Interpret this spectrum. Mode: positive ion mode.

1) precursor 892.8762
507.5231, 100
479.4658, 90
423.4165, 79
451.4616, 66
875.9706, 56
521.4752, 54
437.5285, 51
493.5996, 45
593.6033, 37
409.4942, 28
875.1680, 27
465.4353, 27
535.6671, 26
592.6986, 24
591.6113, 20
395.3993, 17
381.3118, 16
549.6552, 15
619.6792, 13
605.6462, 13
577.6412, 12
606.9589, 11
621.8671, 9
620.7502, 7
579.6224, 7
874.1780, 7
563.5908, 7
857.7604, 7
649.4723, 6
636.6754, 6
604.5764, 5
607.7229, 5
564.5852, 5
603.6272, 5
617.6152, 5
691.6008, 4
Tentative composition C57H114NO5+. Retention time: 75.0 min.

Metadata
Source: Mus musculus
Mass spectrometer: LTQ Orbitrap Velos
Preparation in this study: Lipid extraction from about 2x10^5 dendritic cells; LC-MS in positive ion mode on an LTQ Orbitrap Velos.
Treatment: West Nile virus wild type (WNV-NY)
Method: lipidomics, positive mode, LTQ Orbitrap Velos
Material: dendritic cells
Time: 24 h
Data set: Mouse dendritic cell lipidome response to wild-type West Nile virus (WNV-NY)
Tags: omics, proteomics, West Nile virus
Repository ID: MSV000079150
